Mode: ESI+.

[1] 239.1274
85.029 = 0.41 (C4H5O2+)
95.086 = 0.25 (C7H11+)
107.086 = 0.30 (C8H11+)
119.086 = 0.25 (C9H11+)
121.101 = 0.32 (C9H13+)
123.081 = 0.60 (C8H11O+)
125.096 = 0.52 (C8H13O+)
133.101 = 0.25 (C10H13+)
137.096 = 0.52 (C9H13O+)
151.075 = 0.28 (C9H11O2+ (loss of C4H8O2))
161.096 = 0.47 (C11H13O+ (loss of C2H6O3))
165.091 = 0.29 (C10H13O2+ (loss of C3H6O2))
179.070 = 0.51 (C10H11O3+ (loss of C3H8O))
179.107 = 0.85 (C11H15O2+ (loss of C2H4O2))
193.122 = 0.28 (C12H17O2+ (loss of CH2O2))
207.101 = 0.42 (C12H15O3+ (loss of CH4O))
221.117 = 0.64 (C13H17O3+ (loss of H2O))
239.127 = 1.00 (C13H19O4+ (precursor))
What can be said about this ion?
Likely formula C13H18O4 ([M+H]+, ion C13H19O4+). Estimated probability 0.88. Eluted at 5.5 min.

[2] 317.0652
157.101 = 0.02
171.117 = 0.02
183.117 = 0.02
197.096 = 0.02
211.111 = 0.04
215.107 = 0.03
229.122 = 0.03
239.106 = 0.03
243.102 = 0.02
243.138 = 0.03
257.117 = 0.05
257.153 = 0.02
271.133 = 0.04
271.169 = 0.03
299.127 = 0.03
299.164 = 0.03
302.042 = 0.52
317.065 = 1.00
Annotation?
Ion formula C16H13O7+; adduct and structure open. Eluted at 5.6 min.

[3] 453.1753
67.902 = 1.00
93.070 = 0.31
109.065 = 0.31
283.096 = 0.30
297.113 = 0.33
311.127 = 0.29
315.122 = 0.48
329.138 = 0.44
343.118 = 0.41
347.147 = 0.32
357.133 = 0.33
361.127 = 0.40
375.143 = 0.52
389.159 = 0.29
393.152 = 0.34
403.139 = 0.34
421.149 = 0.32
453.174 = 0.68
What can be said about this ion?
Low-mass fragments fit 109.065 C7H9O+, 93.070 C7H9+. Eluted at 5.7 min.

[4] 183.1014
81.070 = 0.24 (C6H9+)
95.086 = 0.62 (C7H11+ (loss of C3H4O3))
105.070 = 0.28 (C8H9+ (loss of C2H6O3))
109.065 = 0.39 (C7H9O+ (loss of C3H6O2))
109.101 = 0.52 (C8H13+ (loss of C2H2O3))
113.060 = 0.84 (C6H9O2+ (loss of C4H6O))
113.964 = 0.39
119.086 = 0.27 (C9H11+ (loss of CH2O2 + H2O))
123.081 = 0.89 (C8H11O+ (loss of C2H4O2))
131.974 = 0.18
137.096 = 0.81 (C9H13O+ (loss of CH2O2))
151.039 = 0.54
151.075 = 0.41 (C9H11O2+ (loss of CH4O))
155.107 = 1.00 (C9H15O2+ (loss of CO))
159.969 = 0.17
165.044 = 0.17
165.091 = 0.49 (C10H13O2+ (loss of H2O))
183.102 = 0.64 (C10H15O3+ (precursor))
Which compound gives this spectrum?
Ion formula C10H15O3+; adduct and structure open. This scan alone may not settle the call. Estimated probability 0.98. Eluted at 5.8 min.

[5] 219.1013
119.086 = 0.05 (C9H11+)
131.086 = 0.10 (C10H11+ (loss of C3H4O3))
142.078 = 0.22 (C11H10+•)
145.065 = 0.03
145.101 = 0.10 (C11H13+ (loss of C2H2O3))
157.101 = 1.00 (C12H13+ (loss of CH2O3))
159.080 = 0.12 (C11H11O+ (loss of C2H4O2))
159.117 = 0.07
173.096 = 0.21 (C12H13O+ (loss of CH2O2))
173.133 = 0.04
175.112 = 0.80 (C12H15O+ (loss of CO2))
177.091 = 0.04
183.080 = 0.08 (C13H11O+ (loss of 2 H2O))
191.106 = 0.06 (C12H15O2+ (loss of CO))
201.091 = 0.93 (C13H13O2+ (loss of H2O))
219.101 = 0.74 (C13H15O3+ (precursor))
Which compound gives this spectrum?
Likely formula C13H14O3 ([M+H]+, ion C13H15O3+). Estimated probability 0.71. Eluted at 5.8 min.

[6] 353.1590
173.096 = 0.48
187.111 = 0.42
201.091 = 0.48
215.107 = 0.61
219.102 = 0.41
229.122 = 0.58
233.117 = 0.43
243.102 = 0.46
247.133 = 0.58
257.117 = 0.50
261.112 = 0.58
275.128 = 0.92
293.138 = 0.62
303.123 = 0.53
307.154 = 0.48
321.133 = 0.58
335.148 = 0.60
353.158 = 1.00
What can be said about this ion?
Precursor loses CH2O2 to 307.154, C2H4O2 to 293.138, C6H12O6 to 173.096. Low-mass fragments fit 173.096 C12H13O+. Eluted at 6.1 min.

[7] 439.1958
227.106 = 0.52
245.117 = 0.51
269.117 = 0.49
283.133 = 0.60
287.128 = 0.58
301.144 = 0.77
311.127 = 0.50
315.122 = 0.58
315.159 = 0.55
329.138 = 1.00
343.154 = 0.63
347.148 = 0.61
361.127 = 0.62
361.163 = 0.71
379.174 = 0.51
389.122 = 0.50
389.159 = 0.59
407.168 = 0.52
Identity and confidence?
Ion formula probably C22H31O9+. Eluted at 6.4 min.

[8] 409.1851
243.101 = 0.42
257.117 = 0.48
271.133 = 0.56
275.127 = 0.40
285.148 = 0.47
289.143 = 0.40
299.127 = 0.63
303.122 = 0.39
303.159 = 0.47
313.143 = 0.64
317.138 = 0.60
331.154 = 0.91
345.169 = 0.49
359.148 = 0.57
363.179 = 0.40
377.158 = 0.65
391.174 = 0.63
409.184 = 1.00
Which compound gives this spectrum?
Likely formula C21H28O8 ([M+H]+, ion C21H29O8+). Eluted at 6.5 min.

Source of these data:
Source given for the study: environmental samples
MS platform: QExactive+
Study design: Interlaboratory ring trial of non-targeted LC-MS/MS of dissolved organic matter (DOM). Seawater DOM extract was mixed with different amounts of Synechococcus algal extract and spiked with standards, and this data set comes from one laboratory. The design supports comparing sample types with differing algal extract proportions.
This injection: treatment: DOM plus medium algal extract (15 ug); material: seawater DOM extract (SPE PPL) mixed with algal extract
Study: DOM LCMS Interlab Ring Trial - Lab 9
